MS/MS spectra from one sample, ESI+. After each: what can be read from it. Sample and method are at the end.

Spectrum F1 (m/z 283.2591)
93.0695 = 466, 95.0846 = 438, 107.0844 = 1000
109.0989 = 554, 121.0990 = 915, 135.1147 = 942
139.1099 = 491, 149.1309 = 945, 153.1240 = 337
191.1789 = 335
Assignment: No annotation. tR 10.8 min.

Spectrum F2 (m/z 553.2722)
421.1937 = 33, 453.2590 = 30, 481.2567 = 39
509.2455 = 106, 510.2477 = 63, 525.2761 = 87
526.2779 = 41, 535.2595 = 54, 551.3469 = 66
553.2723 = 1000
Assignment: Precursor loses H2O to 535.2595, CO to 525.2761. tR 10.2 min.

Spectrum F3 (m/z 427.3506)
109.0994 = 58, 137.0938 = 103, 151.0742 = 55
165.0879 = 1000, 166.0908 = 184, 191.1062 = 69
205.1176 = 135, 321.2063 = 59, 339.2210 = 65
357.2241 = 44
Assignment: Candidate ion formulas, none certain: C24H47N2O4+ (score 0.20, explains 75%). tR 10.5 min.

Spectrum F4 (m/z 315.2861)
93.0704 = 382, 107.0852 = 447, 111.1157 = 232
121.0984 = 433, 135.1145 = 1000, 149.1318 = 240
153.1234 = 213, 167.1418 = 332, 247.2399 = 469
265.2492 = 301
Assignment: By mass alone: 111.1157 C8H15+, 93.0704 C7H9+. tR 12.0 min.

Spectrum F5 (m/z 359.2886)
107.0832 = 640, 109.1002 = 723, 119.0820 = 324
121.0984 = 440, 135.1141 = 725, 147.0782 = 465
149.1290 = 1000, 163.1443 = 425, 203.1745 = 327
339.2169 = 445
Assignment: Candidate ion formulas, none certain: C19H39N2O4+ (score 0.36, explains 91%). tR 10.3 min.

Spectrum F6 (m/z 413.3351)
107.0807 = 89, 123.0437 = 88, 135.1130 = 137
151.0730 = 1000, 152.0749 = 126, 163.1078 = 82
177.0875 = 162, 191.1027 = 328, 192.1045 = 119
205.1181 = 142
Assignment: Candidate ion formulas, none certain: C23H45N2O4+ (score 0.28, explains 79%). tR 10.1 min.

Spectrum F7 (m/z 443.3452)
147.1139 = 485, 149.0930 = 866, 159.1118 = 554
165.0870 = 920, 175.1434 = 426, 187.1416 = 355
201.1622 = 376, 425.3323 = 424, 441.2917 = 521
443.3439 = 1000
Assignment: Precursor loses H2O to 425.3323. Candidate ion formulas, none certain: C24H47N2O5+ (score 0.37, explains 75%). tR 9.6 min.

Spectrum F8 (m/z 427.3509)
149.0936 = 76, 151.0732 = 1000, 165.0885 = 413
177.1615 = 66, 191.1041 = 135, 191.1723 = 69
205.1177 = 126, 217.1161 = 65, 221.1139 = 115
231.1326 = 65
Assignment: Candidate ion formulas, none certain: C24H47N2O4+ (score 0.34, explains 90%). tR 10.9 min.

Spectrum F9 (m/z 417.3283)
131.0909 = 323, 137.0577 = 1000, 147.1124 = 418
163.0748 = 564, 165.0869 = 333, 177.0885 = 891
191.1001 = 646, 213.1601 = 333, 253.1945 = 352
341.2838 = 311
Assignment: Unknown. tR 9.9 min.

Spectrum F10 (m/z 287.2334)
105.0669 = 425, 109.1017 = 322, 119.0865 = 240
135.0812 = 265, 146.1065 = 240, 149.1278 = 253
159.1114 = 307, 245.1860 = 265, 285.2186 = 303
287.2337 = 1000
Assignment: Ion formula C20H31O+; adduct and structure open. This scan alone may not settle the call. Much of the strong signal is not assigned to this ion. tR 11.9 min.

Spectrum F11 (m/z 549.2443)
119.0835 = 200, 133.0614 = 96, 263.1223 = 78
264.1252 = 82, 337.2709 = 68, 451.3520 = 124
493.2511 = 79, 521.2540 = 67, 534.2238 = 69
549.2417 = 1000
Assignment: Precursor loses CO to 521.2540. tR 12.1 min.

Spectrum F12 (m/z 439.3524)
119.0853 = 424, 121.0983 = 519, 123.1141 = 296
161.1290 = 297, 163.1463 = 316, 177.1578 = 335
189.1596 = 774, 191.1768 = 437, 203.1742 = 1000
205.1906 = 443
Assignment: Ion formula probably C30H47O2+. Much of the strong signal is not assigned to this ion. tR 11.3 min.

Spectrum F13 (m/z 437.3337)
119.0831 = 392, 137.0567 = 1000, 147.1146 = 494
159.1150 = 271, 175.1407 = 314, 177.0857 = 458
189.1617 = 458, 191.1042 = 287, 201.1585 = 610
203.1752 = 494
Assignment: Not annotated. tR 9.6 min.

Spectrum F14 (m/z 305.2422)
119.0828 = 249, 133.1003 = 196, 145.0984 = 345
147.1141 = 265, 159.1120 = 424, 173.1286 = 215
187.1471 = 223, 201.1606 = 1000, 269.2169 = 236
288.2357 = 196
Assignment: Candidate ion formulas, none certain: C15H33N2O4+ (score 0.73, explains 65%). If right, neutral C15H32N2O4, [M+H]+. Assuming C15H33N2O4+: fragments: 201.1606 C10H21N2O2+, 187.1471 C14H19+, 173.1286 C8H17N2O2+, 159.1120 C7H15N2O2+, 147.1141 C6H15N2O2+, 145.0984 C6H13N2O2+, 133.1003 C10H13+, 119.0828 C4H11N2O2+. tR 10.6 min.

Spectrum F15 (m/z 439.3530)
121.0988 = 375, 135.1153 = 203 (C10H15+), 147.1155 = 272 (C11H15+)
149.1314 = 267 (C11H17+), 165.0865 = 345, 189.1613 = 497
191.1779 = 407 (C14H23+), 201.1601 = 252, 203.1779 = 1000 (C15H23+)
205.1912 = 299
Assignment: Likely formula C30H48O3 ([M+H-H2O]+, ion C30H47O2+). This scan alone may not settle the call. Confidence 0.87. tR 11.6 min.
Chance of each structure: Oleanolic acid, CC1(C)CCC2(C(=O)O)CCC3(C)C(=CCC4C5(C)CCC(O)C(C)(C)C5CCC43C)C2C1 as [M+H-H2O]+: 0.19; Katonic acid, CC1(C(=O)O)CCC2(C)CCC3(C)C(=CCC4C5(C)CCC(O)C(C)(C)C5CCC43C)C2C1 as [M+H-H2O]+: 0.10; Betulinic Acid, C=C(C)C1CCC2(C(=O)O)CCC3(C)C(CCC4C5(C)CCC(O)C(C)(C)C5CCC43C)C12 as [M+H-H2O]+: 0.07; Ursolic acid, CC1CCC2(C(=O)O)CCC3(C)C(=CCC4C5(C)CCC(O)C(C)(C)C5CCC43C)C2C1C as [M+H-H2O]+: 0.07; CC1(C)CCC2(C(=O)O)CCC3(C)C(=CCC4C5(C)CC=CC(C)(C)C5CCC43C)C2C1 as [M+H]+: 0.07; something else: 0.50

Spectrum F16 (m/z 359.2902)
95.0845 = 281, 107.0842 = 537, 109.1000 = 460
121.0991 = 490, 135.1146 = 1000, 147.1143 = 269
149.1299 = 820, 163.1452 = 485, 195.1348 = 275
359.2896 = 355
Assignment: Ion formula probably C24H39O2+. This scan alone may not settle the call. Much of the strong signal is not assigned to this ion. tR 10.0 min.

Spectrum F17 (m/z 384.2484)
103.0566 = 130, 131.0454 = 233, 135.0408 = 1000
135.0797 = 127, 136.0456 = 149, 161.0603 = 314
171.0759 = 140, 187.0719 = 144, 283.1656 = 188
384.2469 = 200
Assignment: Ion formula C24H34NO3+; adduct and structure open. This scan alone may not settle the call. Much of the strong signal is not assigned to this ion. tR 11.0 min.

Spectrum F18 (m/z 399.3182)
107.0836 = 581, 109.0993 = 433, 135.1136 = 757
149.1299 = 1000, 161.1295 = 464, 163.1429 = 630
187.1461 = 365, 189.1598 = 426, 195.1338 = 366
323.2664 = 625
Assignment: Candidate ion formulas, none certain: C22H43N2O4+ (score 0.16, explains 90%). tR 10.1 min.

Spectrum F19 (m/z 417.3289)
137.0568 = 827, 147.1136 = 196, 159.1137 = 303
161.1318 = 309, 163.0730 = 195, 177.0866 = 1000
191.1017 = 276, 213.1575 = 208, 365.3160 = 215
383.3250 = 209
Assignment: Candidate ion formulas, none certain: C22H45N2O5+ (score 0.23, explains 96%). tR 9.8 min.

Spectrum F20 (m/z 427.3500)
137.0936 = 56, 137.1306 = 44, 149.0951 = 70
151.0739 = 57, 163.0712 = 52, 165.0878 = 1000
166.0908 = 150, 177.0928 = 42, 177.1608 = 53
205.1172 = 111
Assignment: Candidate ion formulas, none certain: C24H47N2O4+ (score 0.16, explains 74%). tR 10.5 min.

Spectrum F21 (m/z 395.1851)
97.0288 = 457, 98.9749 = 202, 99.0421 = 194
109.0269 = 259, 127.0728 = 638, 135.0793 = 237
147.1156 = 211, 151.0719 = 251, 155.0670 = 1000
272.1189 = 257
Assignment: Candidate ion formulas, none certain: C19H32NaO5S+ (score 0.13, explains 88%). tR 9.9 min.

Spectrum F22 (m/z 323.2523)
95.0848 = 332, 97.0634 = 355, 107.0831 = 567
109.0999 = 325, 121.0980 = 553, 135.1150 = 1000
149.1321 = 400 (C11H17+), 163.1461 = 333, 177.1600 = 361
247.2379 = 628
Assignment: Ion formula probably C18H36NaO3+. This scan alone may not settle the call. Confidence 0.69. tR 10.4 min.
Chance of each structure for C18H36O3 [M+Na]+: 18-hydroxyoctadecanoic acid, O=C(O)CCCCCCCCCCCCCCCCCO: 0.15; 10(S)-Hydroxyoctadecanoic acid, CCCCCCCCC(O)CCCCCCCCC(=O)O: 0.07; 9-hydroxy-octadecanoate, CCCCCCCCCC(O)CCCCCCCC(=O)O: 0.03; something else: 0.75

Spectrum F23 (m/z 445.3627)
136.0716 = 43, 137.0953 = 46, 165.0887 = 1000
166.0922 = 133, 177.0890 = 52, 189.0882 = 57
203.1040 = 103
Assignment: Ion formula probably C29H49O3+. This scan alone may not settle the call. Much of the strong signal is not assigned to this ion. tR 11.3 min.

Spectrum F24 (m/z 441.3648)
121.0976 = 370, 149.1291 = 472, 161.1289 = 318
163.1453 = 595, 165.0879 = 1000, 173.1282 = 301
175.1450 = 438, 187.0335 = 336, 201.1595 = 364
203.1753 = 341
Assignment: Candidate ion formulas, none certain: C25H49N2O4+ (score 0.53, explains 91%). If right, neutral C25H48N2O4, [M+H]+. Assuming C25H49N2O4+: assigned ions: 203.1753 C10H23N2O2+, 201.1595 C10H21N2O2+, 175.1450 C8H19N2O2+, 173.1282 C8H17N2O2+, 165.0879 C5H13N2O4+, 163.1453 C7H19N2O2+, 161.1289 C7H17N2O2+, 149.1291 C6H17N2O2+, 121.0976 C4H13N2O2+. tR 10.6 min.

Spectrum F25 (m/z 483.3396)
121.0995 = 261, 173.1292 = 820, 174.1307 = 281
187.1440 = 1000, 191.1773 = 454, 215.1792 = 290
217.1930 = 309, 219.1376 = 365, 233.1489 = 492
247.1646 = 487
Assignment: Candidate ion formulas, none certain: C26H47N2O6+ (score 0.09, explains 87%). tR 10.1 min.

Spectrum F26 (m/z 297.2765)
93.0693 = 347 (C7H9+), 95.0852 = 379 (C7H11+), 97.0640 = 392 (C6H9O+)
107.0841 = 811 (C8H11+), 109.0992 = 370, 121.1000 = 907 (C9H13+)
135.1150 = 1000 (C10H15+), 149.1300 = 806, 163.1459 = 416
247.2385 = 413
Assignment: Tentatively the lipid FA 18:1 methyl ester (C19H36O2, [M+H]+). Confidence 0.57. tR 12.0 min.

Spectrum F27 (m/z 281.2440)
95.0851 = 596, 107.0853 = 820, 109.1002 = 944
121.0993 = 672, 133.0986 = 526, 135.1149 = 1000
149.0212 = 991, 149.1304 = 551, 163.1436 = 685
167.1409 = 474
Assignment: Ion formula C18H33O2+; adduct and structure open. This scan alone may not settle the call. Much of the strong signal is not assigned to this ion. tR 10.7 min.

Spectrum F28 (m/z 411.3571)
109.1003 = 1000 (C8H13+), 121.1001 = 695 (C9H13+), 133.1004 = 732 (C10H13+)
135.1153 = 925 (C10H15+), 147.1147 = 573, 161.1308 = 732 (C12H17+)
175.1463 = 873 (C13H19+), 189.1620 = 729 (C14H21+), 191.1767 = 748
203.1773 = 695 (C15H23+)
Assignment: Likely formula C29H46O ([M+H]+, ion C29H47O+). Confidence 0.83. tR 11.9 min.
Chance of each structure for C29H46O [M+H]+: CC1(C)CCC2CCC3(C)C(=CCC4C5(C)CCC(=O)C(C)(C)C5CCC43C)C2C1: 0.29; CC1CCC2(C)CCC3(C)C(=CCC4C5(C)CCC(=O)C(C)C5CCC43C)C2C1C: 0.03; something else: 0.68

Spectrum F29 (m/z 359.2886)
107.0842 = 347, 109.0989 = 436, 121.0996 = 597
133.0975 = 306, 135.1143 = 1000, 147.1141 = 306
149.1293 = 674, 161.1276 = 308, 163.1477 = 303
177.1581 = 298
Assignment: Candidate ion formulas, none certain: C19H39N2O4+ (score 0.89, explains 89%). If right, neutral C19H38N2O4, [M+H]+. Assuming C19H39N2O4+: main product ions: 177.1581 C8H21N2O2+, 163.1477 C12H19+, 161.1276 C7H17N2O2+, 149.1293 C6H17N2O2+, 147.1141 C6H15N2O2+, 135.1143 C5H15N2O2+, 133.0975 C5H13N2O2+, 121.0996 C9H13+, 107.0842 C8H11+. tR 10.2 min.

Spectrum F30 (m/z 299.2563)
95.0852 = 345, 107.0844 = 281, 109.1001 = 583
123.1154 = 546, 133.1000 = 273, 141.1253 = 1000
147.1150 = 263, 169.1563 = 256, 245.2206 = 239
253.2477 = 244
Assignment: Ion formula probably C18H35O3+. tR 10.7 min.

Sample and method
Organism or sample type: Homo sapiens
Instrument: maXis
Study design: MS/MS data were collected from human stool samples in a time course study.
Material: stool
Method: maXis instrument, MS/MS
Project: Human Stool Study from Human Stool
Tags: Human, Time Course, Stool
